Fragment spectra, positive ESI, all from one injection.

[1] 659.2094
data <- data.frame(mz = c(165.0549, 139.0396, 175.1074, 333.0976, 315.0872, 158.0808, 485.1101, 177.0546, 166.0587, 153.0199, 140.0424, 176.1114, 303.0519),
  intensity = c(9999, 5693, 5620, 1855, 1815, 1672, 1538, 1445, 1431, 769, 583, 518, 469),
  assignment = c("C9H9O3+", "C7H7O3+", "C7H15N2O3+", "C17H17O7+", "C17H15O6+", "C7H12NO3+", "C24H21O11+", "C10H9O3+", NA, NA, NA, NA, NA))
Annotation?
Best ion formula, uncertain: C31H35N2O14+. tR 229 s.

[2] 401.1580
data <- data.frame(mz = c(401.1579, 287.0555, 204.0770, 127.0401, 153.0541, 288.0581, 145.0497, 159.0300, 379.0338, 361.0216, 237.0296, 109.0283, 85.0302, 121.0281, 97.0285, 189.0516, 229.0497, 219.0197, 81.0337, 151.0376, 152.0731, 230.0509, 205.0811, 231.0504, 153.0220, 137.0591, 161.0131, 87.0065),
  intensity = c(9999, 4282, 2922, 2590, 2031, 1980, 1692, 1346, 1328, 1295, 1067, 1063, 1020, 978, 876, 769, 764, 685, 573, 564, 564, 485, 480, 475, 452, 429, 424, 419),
  assignment = c("C20H26NaO7+ precursor", NA, "C10H13NaO3+•", "C6H7O3+", "C8H9O3+", NA, "C6H9O4+", "C6H7O5+", NA, NA, NA, "C6H5O2+", NA, "C7H5O2+", "C5H5O2+", "C9H10NaO3+", "C13H9O4+", NA, "C5H5O+", "C6H8NaO3+", NA, NA, NA, "C9H11O7+", NA, "C8H9O2+", NA, NA))
Best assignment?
Best ion formula, uncertain: C20H26NaO7+. tR 231 s.

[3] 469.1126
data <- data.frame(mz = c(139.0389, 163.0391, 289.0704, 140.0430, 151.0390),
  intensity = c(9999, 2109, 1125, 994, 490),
  assignment = c("C7H7O3+", "C9H7O3+", "C15H13O6+", NA, "C8H7O3+"))
Which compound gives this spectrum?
Tentatively Epigallocatechin 3-O-caffeate, O=C(C=Cc1ccc(O)c(O)c1)OC1Cc2c(O)cc(O)cc2OC1c1cc(O)c(O)c(O)c1 (C24H20O10, [M+H]+). Class: Flavonoids. tR 233 s.
Candidates for C24H20O10 [M+H]+, with the chance of each: Epigallocatechin 3-O-caffeate, O=C(C=Cc1ccc(O)c(O)c1)OC1Cc2c(O)cc(O)cc2OC1c1cc(O)c(O)c(O)c1, p=0.52; something else, p=0.48

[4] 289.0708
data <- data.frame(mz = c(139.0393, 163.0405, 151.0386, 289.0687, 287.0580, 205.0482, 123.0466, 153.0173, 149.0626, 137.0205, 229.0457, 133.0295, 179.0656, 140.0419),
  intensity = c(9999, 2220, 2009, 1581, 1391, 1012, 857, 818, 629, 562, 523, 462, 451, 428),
  assignment = c("C7H7O3+", NA, "C8H7O3+", "C15H13O6+ precursor", NA, NA, NA, NA, NA, NA, NA, "C8H5O2+", NA, NA))
Identity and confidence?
C15H13O6+; most likely C15H12O6 as [M+H]+. No structure assigned. A better scan would help confirm this. tR 233 s.
Candidates, with the chance of each: 4-(5,7-dihydroxy-2H-chromen-3-yl)benzene-1,2,3-triol, Oc1cc(O)c2c(c1)OCC(c1ccc(O)c(O)c1O)=C2 as [M+H]+, p=0.06; Oc1ccc2c(c1)OC1c3c(O)cc(O)cc3OC2C1O as [M+H]+, p=0.04; Epigallocatechin, Oc1cc(O)c2c(c1)OC(c1cc(O)c(O)c(O)c1)C(O)C2 as [M+H-H2O]+, p=0.03; 2-(3,4-dihydroxyphenyl)-4H-chromene-4,5,7-triol, Oc1cc(O)c2c(c1)OC(c1ccc(O)c(O)c1)=CC2O as [M+H]+, p=0.03; something else, p=0.84

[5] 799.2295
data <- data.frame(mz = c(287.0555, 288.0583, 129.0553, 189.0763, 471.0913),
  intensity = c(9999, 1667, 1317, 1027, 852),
  assignment = c("C15H11O6+", NA, "C6H9O3+", "C8H13O5+", "C23H19O11+"))
What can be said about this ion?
Tentatively CC(=O)OC1C(C)OC(OCC2OC(Oc3c(-c4ccc(O)cc4)oc4cc(O)cc(O)c4c3=O)C(O)C(O)C2O)C(O)C1OC1OC(CO)C(O)C(O)C1O or a related isomer (C35H42O21, [M+H]+). tR 236 s.

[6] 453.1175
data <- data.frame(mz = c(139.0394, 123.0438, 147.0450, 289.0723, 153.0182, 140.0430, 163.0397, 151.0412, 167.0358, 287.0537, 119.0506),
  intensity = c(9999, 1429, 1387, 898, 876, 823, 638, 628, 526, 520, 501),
  assignment = c("C7H7O3+", "C7H7O2+", "C9H7O2+", "C15H13O6+", "C7H5O4+", NA, "C9H7O3+", NA, NA, NA, NA))
Which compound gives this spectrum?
Tentatively Epigallocatechin 3-O-p-coumarate, O=C(C=Cc1ccc(O)cc1)OC1Cc2c(O)cc(O)cc2OC1c1cc(O)c(O)c(O)c1 or a related isomer (C24H20O9, [M+H]+). tR 245 s.
Candidates for C24H20O9 [M+H]+, with the chance of each: Epigallocatechin 3-O-p-coumarate, O=C(C=Cc1ccc(O)cc1)OC1Cc2c(O)cc(O)cc2OC1c1cc(O)c(O)c(O)c1, p=0.38; something else, p=0.62

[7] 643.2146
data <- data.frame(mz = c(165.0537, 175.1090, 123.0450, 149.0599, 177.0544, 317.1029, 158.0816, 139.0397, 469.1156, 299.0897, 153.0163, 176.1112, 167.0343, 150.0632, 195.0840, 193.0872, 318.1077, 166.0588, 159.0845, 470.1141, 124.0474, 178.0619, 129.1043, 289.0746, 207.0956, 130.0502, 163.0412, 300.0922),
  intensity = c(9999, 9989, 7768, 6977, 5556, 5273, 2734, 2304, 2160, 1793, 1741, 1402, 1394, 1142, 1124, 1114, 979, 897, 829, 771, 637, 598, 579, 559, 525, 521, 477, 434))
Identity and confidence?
Small ions: 158.0816 C7H12NO3+, 139.0397 C7H7O3+, 130.0502 C5H8NO3+, 123.0450 C7H7O2+. tR 250 s.

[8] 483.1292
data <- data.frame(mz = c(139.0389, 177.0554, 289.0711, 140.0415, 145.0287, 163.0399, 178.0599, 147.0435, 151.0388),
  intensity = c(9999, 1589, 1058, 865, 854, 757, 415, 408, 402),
  assignment = c("C7H7O3+", "C10H9O3+", "C15H13O6+", NA, "C9H5O2+", "C9H7O3+", NA, "C9H7O2+", "C8H7O3+"))
Identity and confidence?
Tentatively Epigallocatechin-3-O-ferulate, COc1cc(C=CC(=O)OC2Cc3c(O)cc(O)cc3OC2c2cc(O)c(O)c(O)c2)ccc1O or a related isomer (C25H22O10, [M+H]+). Class: Flavonoids. tR 254 s.
Candidates for C25H22O10 [M+H]+, with the chance of each: Epigallocatechin-3-O-ferulate, COc1cc(C=CC(=O)OC2Cc3c(O)cc(O)cc3OC2c2cc(O)c(O)c(O)c2)ccc1O, p=0.36; something else, p=0.64

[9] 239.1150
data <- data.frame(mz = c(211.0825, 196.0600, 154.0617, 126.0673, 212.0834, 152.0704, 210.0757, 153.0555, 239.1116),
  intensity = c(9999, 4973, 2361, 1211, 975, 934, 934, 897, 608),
  assignment = c("C8H11N4O3+ loss of C2H4", "C7H8N4O3+•", "C6H8N3O2+ loss of C4H7NO", "C5H8N3O+", NA, "C8H10NO2+ loss of C2H5N3O", NA, "C8H9O3+ loss of C2H6N4", "C10H15N4O3+ precursor"))
What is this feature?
Tentatively 8-Ethoxycaffeine, CCOc1nc2c(c(=O)n(C)c(=O)n2C)n1C (C10H14N4O3, [M+H]+). Class: Imidazopyrimidines. tR 257 s.
Candidates for C10H14N4O3 [M+H]+, with the chance of each: 8-Ethoxycaffeine, CCOc1nc2c(c(=O)n(C)c(=O)n2C)n1C, p=0.69; something else, p=0.31

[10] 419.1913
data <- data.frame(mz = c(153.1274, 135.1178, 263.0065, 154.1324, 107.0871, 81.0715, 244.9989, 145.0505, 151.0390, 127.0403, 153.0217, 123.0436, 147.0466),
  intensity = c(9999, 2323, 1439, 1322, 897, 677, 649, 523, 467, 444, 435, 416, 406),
  assignment = c("C10H17O+", "C10H15+", NA, NA, NA, NA, NA, "C6H9O4+", "C8H7O3+", NA, NA, "C7H7O2+", NA))
Identity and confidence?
C19H31O10+; most likely C19H30O10 as [M+H]+. No structure assigned. This ion alone may not settle the call. tR 257 s.

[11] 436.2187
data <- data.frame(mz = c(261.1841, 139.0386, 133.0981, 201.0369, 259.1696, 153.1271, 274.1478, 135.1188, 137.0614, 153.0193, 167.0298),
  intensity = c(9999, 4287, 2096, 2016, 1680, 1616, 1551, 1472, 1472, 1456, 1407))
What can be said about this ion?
Ion formula C19H34NO10+; adduct and structure open. This ion alone may not settle the call. tR 259 s.

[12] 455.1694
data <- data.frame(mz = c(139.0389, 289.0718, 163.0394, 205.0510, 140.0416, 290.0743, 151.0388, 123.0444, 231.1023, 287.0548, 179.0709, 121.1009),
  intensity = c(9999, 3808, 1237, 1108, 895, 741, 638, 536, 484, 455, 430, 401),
  assignment = c("C7H7O3+", "C15H13O6+", "C9H7O3+", NA, NA, NA, "C8H7O3+", "C7H7O2+", "C14H15O3+", "C15H11O6+", "C10H11O3+", "C9H13+"))
Annotation?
Best ion formula, uncertain: C25H27O8+. tR 264 s.

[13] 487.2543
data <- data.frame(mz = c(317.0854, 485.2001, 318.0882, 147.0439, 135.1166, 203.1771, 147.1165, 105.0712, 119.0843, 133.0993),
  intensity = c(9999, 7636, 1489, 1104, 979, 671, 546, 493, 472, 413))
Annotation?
Small ions: 147.1165 C11H15+, 135.1166 C10H15+. tR 278 s.

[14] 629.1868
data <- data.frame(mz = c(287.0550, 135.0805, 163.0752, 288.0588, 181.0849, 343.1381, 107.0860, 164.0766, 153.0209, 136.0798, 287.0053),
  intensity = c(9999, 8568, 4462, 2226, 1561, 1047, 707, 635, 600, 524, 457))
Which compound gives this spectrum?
Small ions: 135.0805 C9H11O+, 107.0860 C8H11+. tR 291 s.

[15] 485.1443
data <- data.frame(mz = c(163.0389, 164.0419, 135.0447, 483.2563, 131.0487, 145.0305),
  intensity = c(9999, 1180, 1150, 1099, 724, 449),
  assignment = c("C9H7O3+", NA, "C8H7O2+", NA, "C9H7O+", NA))
Identity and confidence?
Tentatively O=C(C=Cc1ccccc1)OC1CC(O)(C(=O)O)CC(OC(=O)C=Cc2ccc(O)c(O)c2)C1O or a related isomer (C25H24O10, [M+H]+). Class: Organooxygen compounds. tR 294 s.
Candidates for C25H24O10 [M+H]+, with the chance of each: O=C(C=Cc1ccccc1)OC1CC(O)(C(=O)O)CC(OC(=O)C=Cc2ccc(O)c(O)c2)C1O, p=0.36; O=C(C=Cc1ccc(O)c(O)c1)OC1CC(O)(C(=O)O)CC(O)C1OC(=O)C=Cc1ccccc1 (in silico), p=0.06; O=C(C=Cc1ccccc1)OC1CC(O)(C(=O)O)CC(O)C1OC(=O)C=Cc1ccc(O)c(O)c1 (in silico), p=0.06; something else, p=0.52

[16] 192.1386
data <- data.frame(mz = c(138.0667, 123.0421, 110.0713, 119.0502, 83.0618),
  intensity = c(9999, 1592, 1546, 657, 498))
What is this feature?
Best ion formula, uncertain: C12H18NO+. Some main peaks are unassigned, so the spectrum may be mixed. tR 314 s.

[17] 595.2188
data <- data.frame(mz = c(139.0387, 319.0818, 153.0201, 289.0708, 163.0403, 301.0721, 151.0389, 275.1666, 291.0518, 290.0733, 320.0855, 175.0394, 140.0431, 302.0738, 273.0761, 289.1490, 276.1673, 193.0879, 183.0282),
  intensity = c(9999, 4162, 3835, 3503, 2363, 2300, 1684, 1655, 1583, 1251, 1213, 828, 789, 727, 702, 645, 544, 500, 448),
  assignment = c("C7H7O3+", "C16H15O7+", NA, "C15H13O6+", NA, "C16H13O6+", "C8H7O3+", NA, NA, NA, NA, "C10H7O3+", NA, NA, "C15H13O5+", NA, NA, NA, "C8H7O5+"))
Which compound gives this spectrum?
Tentatively CC(C)=CCCC(C)=CCc1c(O)cc(O)c2c1OC(c1cc(O)c(O)c(O)c1)C(OC(=O)c1cc(O)c(O)c(O)c1)C2 or a related isomer (C32H34O11, [M+H]+). tR 333 s.
Candidates for C32H34O11 [M+H]+, with the chance of each: CC(C)=CCCC(C)=CCc1c(O)cc(O)c2c1OC(c1cc(O)c(O)c(O)c1)C(OC(=O)c1cc(O)c(O)c(O)c1)C2, p=0.11; something else, p=0.89

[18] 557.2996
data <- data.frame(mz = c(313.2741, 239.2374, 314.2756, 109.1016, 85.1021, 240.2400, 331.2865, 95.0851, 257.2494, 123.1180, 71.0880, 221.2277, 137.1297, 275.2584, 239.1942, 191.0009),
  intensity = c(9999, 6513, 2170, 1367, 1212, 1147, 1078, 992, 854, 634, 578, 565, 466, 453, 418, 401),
  assignment = c("C19H37O3+", "C16H31O+", NA, "C8H13+", "C6H13+", NA, NA, "C7H11+", NA, "C9H15+", NA, "C16H29+", NA, "C16H35O3+", NA, "C6H7O5S+"))
What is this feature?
Tentatively the lipid SQMG 16:0 (C25H48O11S, [M+H]+). tR 418 s.

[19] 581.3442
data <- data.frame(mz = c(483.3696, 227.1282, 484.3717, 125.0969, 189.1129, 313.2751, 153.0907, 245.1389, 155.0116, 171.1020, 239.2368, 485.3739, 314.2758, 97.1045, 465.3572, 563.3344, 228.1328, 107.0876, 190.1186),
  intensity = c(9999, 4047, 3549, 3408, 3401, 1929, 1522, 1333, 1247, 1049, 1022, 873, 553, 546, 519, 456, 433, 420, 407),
  assignment = c("C28H51O6+ loss of H3PO4", "C12H19O4+", NA, "C8H13O+", "C9H17O4+", "C19H37O3+", "C9H13O2+", "C12H21O5+", "C3H8O5P+", "C9H15O3+", "C16H31O+", NA, NA, NA, NA, "C28H52O9P+ loss of H2O", NA, NA, NA))
What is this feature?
Tentatively the lipid PA 25:1;O2 (C28H53O10P, [M+H]+). tR 487 s.

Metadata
Source given for the study: food metagenome
Acquired on: maXis
This injection: food category: food_source_plant; extract: ethanol-water (19:1); setting: solid material, frozen; method: C18 reverse phase UHPLC, ESI positive, Bruker maXis impact HD; material: Tea_leaf_unsweetened
Study: GFOP - Food - Beverage - Data set 1
